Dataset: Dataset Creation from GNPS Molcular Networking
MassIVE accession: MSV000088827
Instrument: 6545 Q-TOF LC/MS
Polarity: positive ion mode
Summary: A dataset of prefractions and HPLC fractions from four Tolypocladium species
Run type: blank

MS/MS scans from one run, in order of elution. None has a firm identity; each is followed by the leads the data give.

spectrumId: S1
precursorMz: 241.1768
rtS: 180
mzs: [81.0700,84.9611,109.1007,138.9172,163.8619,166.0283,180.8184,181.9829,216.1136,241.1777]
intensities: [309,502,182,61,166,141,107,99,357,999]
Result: Ion formula probably C12H26NaO3+.

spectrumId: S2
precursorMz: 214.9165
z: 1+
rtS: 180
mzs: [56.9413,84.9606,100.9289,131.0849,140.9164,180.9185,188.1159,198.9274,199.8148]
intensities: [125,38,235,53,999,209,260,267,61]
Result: Likely inorganic or metal-containing ion.

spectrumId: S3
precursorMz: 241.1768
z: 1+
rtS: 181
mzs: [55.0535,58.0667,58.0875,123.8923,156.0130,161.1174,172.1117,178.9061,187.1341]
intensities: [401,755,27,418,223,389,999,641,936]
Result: Low-mass fragments fit 161.1174 C8H17O3+. Formula: undetermined. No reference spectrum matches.

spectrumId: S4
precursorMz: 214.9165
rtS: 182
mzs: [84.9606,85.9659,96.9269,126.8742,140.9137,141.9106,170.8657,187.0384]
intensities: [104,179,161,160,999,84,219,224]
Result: Likely inorganic or metal-containing ion.

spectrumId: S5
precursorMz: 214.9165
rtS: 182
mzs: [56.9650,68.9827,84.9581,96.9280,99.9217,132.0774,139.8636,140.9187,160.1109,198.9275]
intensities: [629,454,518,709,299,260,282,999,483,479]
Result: Likely inorganic or metal-containing ion.

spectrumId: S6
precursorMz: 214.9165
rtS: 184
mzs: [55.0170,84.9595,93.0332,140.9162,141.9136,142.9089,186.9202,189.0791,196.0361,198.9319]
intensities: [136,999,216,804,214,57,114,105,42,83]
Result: Likely inorganic or metal-containing ion.

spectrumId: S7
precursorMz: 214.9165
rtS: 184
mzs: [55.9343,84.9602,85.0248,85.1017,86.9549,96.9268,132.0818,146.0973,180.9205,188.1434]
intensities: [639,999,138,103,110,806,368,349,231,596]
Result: Ion formula probably C3H2Cl2N2O3P+. This scan alone may not settle the call. Much of the strong signal is not assigned to this ion.

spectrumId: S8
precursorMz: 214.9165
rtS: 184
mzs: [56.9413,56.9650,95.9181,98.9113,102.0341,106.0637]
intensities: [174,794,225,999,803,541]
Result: Likely inorganic or metal-containing ion.

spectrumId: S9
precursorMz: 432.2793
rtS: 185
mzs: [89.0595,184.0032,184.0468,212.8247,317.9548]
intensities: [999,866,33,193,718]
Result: Ion formula probably C18H42NO10+. This scan alone may not settle the call.

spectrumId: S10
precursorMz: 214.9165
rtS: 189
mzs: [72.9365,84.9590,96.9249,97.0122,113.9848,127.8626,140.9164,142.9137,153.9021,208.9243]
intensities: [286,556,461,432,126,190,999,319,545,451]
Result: Likely inorganic or metal-containing ion.

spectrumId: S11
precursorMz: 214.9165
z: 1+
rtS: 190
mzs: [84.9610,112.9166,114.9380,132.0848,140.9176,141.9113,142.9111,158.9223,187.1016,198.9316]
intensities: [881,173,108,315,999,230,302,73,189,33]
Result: Likely inorganic or metal-containing ion.

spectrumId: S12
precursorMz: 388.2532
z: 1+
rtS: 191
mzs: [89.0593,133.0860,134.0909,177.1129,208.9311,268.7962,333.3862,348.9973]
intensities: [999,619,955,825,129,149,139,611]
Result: [M+NH4]+ of C16H34O9, probably Octaethylene glycol, OCCOCCOCCOCCOCCOCCOCCOCCO.
Ranked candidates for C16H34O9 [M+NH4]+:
Octaethylene glycol, OCCOCCOCCOCCOCCOCCOCCOCCO (0.75)
something else (0.25)
Peaks:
177.1129 C8H17O4+ (piece *CCOCCOCCOCCO)
133.0860 C6H13O3+ (piece *CCOCCOCCO)
89.0593 C4H9O2+ (piece *CCOCCO)

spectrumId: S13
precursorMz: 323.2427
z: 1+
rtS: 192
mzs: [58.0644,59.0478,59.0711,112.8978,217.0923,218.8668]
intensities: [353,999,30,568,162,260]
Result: Composition C16H35O6+; not identified further. Another ion of the same compound would help confirm this. Much of the strong signal is not assigned to this ion.

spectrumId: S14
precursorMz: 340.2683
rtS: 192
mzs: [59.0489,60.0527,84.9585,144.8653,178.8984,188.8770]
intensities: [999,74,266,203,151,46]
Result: C16H38NO6+; most likely C16H34O6 as [M+NH4]+. No structure assigned. Likely class: Organooxygen compounds. This scan alone may not settle the call.
Ranked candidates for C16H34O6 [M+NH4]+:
COCC(C)OCC(C)OCC(C)OCC(C)OCC(C)O (0.09)
COC(C)COC(C)COC(C)COC(C)COC(C)CO (0.09)
something else (0.82)
Peaks:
59.0489 C3H7O+

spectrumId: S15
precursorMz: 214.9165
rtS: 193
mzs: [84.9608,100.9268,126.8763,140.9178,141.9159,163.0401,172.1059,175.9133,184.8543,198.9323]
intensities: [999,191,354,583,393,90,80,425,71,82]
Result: Likely inorganic or metal-containing ion.

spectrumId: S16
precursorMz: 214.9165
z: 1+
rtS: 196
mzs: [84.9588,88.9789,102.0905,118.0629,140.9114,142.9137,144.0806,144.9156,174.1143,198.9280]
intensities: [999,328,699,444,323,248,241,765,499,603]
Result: Likely inorganic or metal-containing ion.

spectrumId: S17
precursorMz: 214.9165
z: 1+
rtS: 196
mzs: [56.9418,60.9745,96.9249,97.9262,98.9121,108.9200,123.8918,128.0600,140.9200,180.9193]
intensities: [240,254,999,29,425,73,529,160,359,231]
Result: Likely inorganic or metal-containing ion.

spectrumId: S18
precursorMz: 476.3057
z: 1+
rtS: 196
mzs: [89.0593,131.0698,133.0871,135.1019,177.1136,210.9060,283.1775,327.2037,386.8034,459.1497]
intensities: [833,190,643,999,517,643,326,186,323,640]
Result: Ion formula probably C20H46NO11+.
Peaks:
327.2037 C17H29NO5+•
177.1136 C11H15NO+•
135.1019 C6H15O3+
131.0698 C6H11O3+
89.0593 C4H9O2+

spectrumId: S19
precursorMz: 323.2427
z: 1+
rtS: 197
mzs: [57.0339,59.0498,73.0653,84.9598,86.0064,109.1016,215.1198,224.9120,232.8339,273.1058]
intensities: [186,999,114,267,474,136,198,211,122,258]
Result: Composition C16H35O6+; not identified further. Another ion of the same compound would help confirm this. Much of the strong signal is not assigned to this ion.

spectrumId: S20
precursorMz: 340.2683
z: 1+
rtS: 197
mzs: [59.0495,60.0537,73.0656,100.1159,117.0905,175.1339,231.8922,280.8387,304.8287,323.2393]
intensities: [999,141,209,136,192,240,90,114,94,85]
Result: Low-mass fragments fit 73.0656 C4H9O+, 59.0495 C3H7O+. Formula: undetermined. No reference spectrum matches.

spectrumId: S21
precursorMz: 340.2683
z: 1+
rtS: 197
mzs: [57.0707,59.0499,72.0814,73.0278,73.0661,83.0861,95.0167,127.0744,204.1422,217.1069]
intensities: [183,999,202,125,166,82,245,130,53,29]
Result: Composition C16H38NO6+; not identified further. Likely class: Organooxygen compounds. This scan alone may not settle the call.
Peaks:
127.0744 C7H11O2+
83.0861 C6H11+
73.0278 C3H5O2+
59.0499 C3H7O+
57.0707 C4H9+

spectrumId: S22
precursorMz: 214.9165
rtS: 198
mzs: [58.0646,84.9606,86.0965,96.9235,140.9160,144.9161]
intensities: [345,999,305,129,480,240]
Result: Likely inorganic or metal-containing ion.

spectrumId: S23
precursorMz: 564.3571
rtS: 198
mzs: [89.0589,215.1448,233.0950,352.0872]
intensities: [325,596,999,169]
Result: [M+NH4]+ of C24H50O13, probably dodecaethylene glycol, OCCOCCOCCOCCOCCOCCOCCOCCOCCOCCOCCOCCO. This scan alone may not settle the call.
Ranked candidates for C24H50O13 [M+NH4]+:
dodecaethylene glycol, OCCOCCOCCOCCOCCOCCOCCOCCOCCOCCOCCOCCO (0.75)
OCCOCCOCCOCCOCCOCCCCOCCOCCOCCOCCOCCOO (0.03)
COC(COCCOCCOCCOCCOCCOCCOCCOCCOCCOCCO)OC (0.03)
something else (0.19)
Peaks:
233.0950 C17H13O+
89.0589 C4H9O2+ (piece *CCOCCO)

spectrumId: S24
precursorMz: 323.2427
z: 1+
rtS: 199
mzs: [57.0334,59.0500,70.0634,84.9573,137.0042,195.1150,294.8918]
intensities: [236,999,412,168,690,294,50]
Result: Low-mass fragments fit 59.0500 C3H7O+, 57.0334 C3H5O+. Formula: undetermined. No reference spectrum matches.

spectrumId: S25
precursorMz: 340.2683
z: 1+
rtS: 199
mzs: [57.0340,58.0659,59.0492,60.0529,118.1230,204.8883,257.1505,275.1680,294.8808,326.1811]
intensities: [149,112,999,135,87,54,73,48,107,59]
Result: C16H38NO6+; most likely C16H34O6 as [M+NH4]+. No structure assigned. Likely class: Organooxygen compounds. This scan alone may not settle the call.
Ranked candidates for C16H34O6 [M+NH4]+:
COCC(C)OCC(C)OCC(C)OCC(C)OCC(C)O (0.09)
COC(C)COC(C)COC(C)COC(C)COC(C)CO (0.09)
something else (0.82)
Peaks:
59.0492 C3H7O+
57.0340 C3H5O+

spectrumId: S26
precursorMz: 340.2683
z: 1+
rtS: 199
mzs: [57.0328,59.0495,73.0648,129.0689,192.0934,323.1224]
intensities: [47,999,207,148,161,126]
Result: C16H38NO6+; most likely C16H34O6 as [M+NH4]+. No structure assigned. Likely class: Organooxygen compounds. This scan alone may not settle the call.
Ranked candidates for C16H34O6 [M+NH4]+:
COCC(C)OCC(C)OCC(C)OCC(C)OCC(C)O (0.09)
COC(C)COC(C)COC(C)COC(C)COC(C)CO (0.09)
something else (0.82)
Peaks:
129.0689 C10H9+
73.0648 C4H9O+
59.0495 C3H7O+
57.0328 C3H5O+

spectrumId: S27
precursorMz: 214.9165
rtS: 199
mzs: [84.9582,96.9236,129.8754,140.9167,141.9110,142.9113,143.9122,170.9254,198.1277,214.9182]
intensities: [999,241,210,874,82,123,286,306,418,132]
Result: Likely inorganic or metal-containing ion.

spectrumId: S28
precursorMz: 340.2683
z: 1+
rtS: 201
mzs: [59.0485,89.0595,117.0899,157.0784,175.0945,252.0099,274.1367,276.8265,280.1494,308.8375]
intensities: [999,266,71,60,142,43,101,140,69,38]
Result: C16H38NO6+; most likely C16H34O6 as [M+NH4]+. No structure assigned. Likely class: Organooxygen compounds. This scan alone may not settle the call.
Ranked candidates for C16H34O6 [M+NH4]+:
COCC(C)OCC(C)OCC(C)OCC(C)OCC(C)O (0.09)
COC(C)COC(C)COC(C)COC(C)COC(C)CO (0.09)
something else (0.82)
Peaks:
117.0899 C6H13O2+
89.0595 C4H9O2+
59.0485 C3H7O+

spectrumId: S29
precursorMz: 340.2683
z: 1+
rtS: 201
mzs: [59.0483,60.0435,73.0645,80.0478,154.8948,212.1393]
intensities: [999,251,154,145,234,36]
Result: Composition C16H38NO6+; not identified further. Likely class: Organooxygen compounds. This scan alone may not settle the call.
Peaks:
73.0645 C4H9O+
59.0483 C3H7O+

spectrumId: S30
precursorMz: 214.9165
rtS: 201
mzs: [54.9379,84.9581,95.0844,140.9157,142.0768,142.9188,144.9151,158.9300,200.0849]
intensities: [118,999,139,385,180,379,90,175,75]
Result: Likely inorganic or metal-containing ion.
